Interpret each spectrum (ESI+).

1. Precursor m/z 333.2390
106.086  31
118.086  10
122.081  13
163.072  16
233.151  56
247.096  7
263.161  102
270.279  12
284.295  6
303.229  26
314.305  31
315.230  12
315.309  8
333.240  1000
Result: Precursor loses H2O to 315.230, CH2O to 303.229. By mass alone: 122.081 C4H12NO3+, 118.086 C5H12NO2+, 106.086 C4H12NO2+. Observed at 865 s.

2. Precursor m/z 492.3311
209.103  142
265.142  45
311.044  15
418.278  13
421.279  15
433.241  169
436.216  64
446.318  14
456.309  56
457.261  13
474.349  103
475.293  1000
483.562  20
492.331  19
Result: Composition C28H46NO6+; not identified further. This scan alone may not settle the call. Observed at 858 s.

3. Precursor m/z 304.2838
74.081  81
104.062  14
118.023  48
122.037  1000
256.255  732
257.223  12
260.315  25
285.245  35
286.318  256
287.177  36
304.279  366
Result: Composition C17H38NO3+; not identified further. This scan alone may not settle the call. Observed at 824 s.

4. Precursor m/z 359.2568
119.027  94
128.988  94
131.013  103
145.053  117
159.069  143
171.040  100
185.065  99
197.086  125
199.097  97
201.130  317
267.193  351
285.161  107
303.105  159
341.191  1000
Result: Best ion formula, uncertain: C23H35O3+. Much of the strong signal is not assigned to this ion. Observed at 834 s.

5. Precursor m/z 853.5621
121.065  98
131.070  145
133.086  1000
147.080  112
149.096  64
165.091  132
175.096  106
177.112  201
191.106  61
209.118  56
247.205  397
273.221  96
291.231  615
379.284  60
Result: By mass alone: 131.070 C6H11O3+, 121.065 C8H9O+. Observed at 819 s.

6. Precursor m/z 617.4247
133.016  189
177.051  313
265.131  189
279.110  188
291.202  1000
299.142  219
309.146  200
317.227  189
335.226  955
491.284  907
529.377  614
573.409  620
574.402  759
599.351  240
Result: Composition C33H61O10+; not identified further. This scan alone may not settle the call. Much of the strong signal is not assigned to this ion. Observed at 872 s.

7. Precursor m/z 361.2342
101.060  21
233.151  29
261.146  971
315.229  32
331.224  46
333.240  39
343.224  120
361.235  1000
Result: Best ion formula, uncertain: C20H34NaO4+. This ion alone may not settle the call. Observed at 882 s.

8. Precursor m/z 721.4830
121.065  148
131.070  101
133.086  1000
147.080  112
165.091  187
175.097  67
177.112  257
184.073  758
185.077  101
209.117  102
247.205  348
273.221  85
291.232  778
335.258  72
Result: By mass alone: 133.086 C6H13O3+, 131.070 C6H11O3+, 121.065 C8H9O+. Observed at 848 s.

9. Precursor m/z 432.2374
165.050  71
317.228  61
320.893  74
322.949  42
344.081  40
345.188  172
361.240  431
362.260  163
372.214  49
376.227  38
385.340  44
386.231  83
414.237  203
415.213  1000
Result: Best ion formula, uncertain: C24H34NO6+. This scan alone may not settle the call. Observed at 881 s.

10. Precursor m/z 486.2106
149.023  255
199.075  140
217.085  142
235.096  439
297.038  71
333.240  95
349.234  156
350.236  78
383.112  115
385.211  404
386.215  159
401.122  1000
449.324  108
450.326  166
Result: Ion C26H32NO8+, likely [M+NH4]+ of C26H28O8; structure open. This scan alone may not settle the call. Observed at 825 s.
Candidates for C26H28O8 [M+NH4]+, with the chance of each: 0.12 CC1(C)COC(=O)c2cccc(c2)C(=O)OCC(C)(C)COC(=O)c2cccc(c2)C(=O)OC1 | 0.11 CC1(C)COC(=O)c2ccc(cc2)C(=O)OCC(C)(C)COC(=O)c2ccc(cc2)C(=O)OC1 | 0.11 O=C1OCCCCCOC(=O)c2ccc(cc2)C(=O)OCCCCCOC(=O)c2ccc1cc2 | 0.03 CC1(C)COC(=O)c2ccccc2C(=O)OCC(C)(C)COC(=O)c2ccccc2C(=O)OC1 | 0.63 other

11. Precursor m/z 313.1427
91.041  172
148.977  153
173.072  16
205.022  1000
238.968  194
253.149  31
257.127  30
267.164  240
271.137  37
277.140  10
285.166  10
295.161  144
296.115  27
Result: Composition C19H21O4+; not identified further. This scan alone may not settle the call. Much of the strong signal is not assigned to this ion. Observed at 804 s.

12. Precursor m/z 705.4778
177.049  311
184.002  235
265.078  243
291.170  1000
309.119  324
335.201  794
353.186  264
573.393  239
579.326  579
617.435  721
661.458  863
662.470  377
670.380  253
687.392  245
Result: Best ion formula, uncertain: C37H69O12+. This scan alone may not settle the call. Much of the strong signal is not assigned to this ion. Observed at 861 s.

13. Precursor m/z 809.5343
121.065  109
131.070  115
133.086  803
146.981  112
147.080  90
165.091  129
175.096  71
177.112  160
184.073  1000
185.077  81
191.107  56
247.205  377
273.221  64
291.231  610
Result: By mass alone: 133.086 C6H13O3+, 131.070 C6H11O3+, 121.065 C8H9O+. Observed at 826 s.

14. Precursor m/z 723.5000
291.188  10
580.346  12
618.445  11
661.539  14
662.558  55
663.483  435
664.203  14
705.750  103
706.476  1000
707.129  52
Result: Precursor loses NH3 to 706.476. Observed at 863 s.

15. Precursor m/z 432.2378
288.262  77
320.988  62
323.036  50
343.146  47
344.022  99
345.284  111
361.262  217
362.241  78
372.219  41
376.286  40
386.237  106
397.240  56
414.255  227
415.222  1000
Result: Best ion formula, uncertain: C24H34NO6+. This scan alone may not settle the call. Much of the strong signal is not assigned to this ion. Observed at 818 s.

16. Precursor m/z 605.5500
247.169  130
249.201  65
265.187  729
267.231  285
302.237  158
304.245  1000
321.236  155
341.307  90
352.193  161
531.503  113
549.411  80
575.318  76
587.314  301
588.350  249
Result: Composition C39H73O4+; not identified further. This scan alone may not settle the call. Much of the strong signal is not assigned to this ion. Observed at 800 s.

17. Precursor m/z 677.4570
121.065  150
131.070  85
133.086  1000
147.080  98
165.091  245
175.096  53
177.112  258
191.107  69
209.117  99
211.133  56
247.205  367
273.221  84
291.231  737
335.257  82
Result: Tentative formulas, best first: C34H65N2O11+, score 0.18. By mass alone: 121.065 C8H9O+. Observed at 853 s.

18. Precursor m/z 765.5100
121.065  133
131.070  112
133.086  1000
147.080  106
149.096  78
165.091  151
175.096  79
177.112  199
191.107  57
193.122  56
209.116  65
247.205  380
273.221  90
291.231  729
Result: Main product ions: 291.231 C19H31O2+, 133.086 C6H13O3+. Best ion formula, uncertain: C38H73N2O13+. Observed at 879 s.

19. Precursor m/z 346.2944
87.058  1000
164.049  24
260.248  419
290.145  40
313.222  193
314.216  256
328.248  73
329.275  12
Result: Best ion formula, uncertain: C19H40NO4+. This scan alone may not settle the call. Much of the strong signal is not assigned to this ion. Observed at 851 s.

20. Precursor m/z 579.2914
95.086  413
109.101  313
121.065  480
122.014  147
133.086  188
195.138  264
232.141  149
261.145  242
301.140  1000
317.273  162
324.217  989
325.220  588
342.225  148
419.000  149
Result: Best ion formula, uncertain: C32H44NaO8+. Observed at 852 s.

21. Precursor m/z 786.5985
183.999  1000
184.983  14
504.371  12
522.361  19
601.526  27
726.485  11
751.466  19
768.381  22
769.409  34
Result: Best ion formula, uncertain: C44H85NO8P+. Observed at 862 s.

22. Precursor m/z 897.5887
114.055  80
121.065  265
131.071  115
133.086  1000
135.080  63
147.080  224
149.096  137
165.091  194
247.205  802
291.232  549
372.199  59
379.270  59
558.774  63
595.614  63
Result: By mass alone: 149.096 C10H13O+, 133.086 C6H13O3+, 131.071 C6H11O3+, 121.065 C8H9O+, 114.055 C5H8NO2+. Observed at 818 s.

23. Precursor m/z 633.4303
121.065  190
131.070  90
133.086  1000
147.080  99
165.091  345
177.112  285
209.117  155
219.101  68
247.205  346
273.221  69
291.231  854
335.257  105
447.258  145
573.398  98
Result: Best ion formula, uncertain: C32H61N2O10+. Observed at 863 s.
Candidates for C32H57NO10 [M+NH4]+, with the chance of each: 0.18 CCCCCCCCCc1ccc(OCCOCCOCCOCCOCCOCCOCCOCCOC(N)=O)cc1 (in silico) | 0.82 other

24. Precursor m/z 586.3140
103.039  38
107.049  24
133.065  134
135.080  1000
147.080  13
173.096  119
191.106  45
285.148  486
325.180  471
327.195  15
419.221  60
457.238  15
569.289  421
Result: Tentatively CC(C)(c1ccc(O)cc1)c1ccc(OCC(O)COc2ccc(C(C)(C)c3ccc(OCC4CO4)cc3)cc2)cc1 or a related isomer (C36H40O6, [M+NH4]+). Class: Benzene and substituted derivatives. Observed at 824 s.
Candidates for C36H40O6 [M+NH4]+, with the chance of each: 0.22 CC(C)(c1ccc(O)cc1)c1ccc(OCC(O)COc2ccc(C(C)(C)c3ccc(OCC4CO4)cc3)cc2)cc1 | 0.22 CC1(C)c2ccc(cc2)OCC(O)COc2ccc(cc2)C(C)(C)c2ccc(cc2)OCC(O)COc2ccc1cc2 | 0.56 other

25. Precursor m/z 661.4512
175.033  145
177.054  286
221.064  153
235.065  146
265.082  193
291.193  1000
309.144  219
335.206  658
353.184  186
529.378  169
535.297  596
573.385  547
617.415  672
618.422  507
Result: Best ion formula, uncertain: C35H65O11+. This scan alone may not settle the call. Observed at 867 s.

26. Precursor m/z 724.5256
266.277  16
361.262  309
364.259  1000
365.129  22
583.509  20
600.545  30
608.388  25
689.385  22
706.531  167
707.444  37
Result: Best ion formula, uncertain: C41H75NO7P+. Class: Glycerophospholipids. Observed at 814 s.

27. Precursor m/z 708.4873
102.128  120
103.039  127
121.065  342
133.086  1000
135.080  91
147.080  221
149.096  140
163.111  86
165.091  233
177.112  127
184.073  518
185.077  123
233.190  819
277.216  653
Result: Tentative formulas, best first: C36H70NO12+, score 0.61. By mass alone: 149.096 C10H13O+, 135.080 C9H11O+, 133.086 C6H13O3+, 103.039 C4H7O3+, 102.128 C6H16N+. Observed at 811 s.

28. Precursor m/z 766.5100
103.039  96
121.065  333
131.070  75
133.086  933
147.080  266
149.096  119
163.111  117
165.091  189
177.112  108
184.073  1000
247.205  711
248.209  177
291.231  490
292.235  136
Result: By mass alone: 149.096 C10H13O+, 133.086 C6H13O3+, 131.070 C6H11O3+, 121.065 C8H9O+, 103.039 C4H7O3+. Observed at 840 s.

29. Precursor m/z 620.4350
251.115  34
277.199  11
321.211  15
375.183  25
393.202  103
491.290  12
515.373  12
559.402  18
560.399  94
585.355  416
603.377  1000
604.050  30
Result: Composition C32H62NO10+; not identified further. This scan alone may not settle the call. Much of the strong signal is not assigned to this ion. Observed at 835 s.

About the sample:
Organism or sample type: Homo sapiens
Instrument: LTQ Orbitrap Velos
Preparation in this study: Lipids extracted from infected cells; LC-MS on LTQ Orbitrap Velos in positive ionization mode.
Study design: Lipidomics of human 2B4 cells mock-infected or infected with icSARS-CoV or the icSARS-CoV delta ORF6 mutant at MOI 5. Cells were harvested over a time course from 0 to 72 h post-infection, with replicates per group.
Strain: 2B4
Method: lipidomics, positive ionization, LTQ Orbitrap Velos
Material: cells
Time: 36 h post-infection
Dose: MOI 5
Treatment: icSARS-CoV delta ORF6 mutant infection
Project: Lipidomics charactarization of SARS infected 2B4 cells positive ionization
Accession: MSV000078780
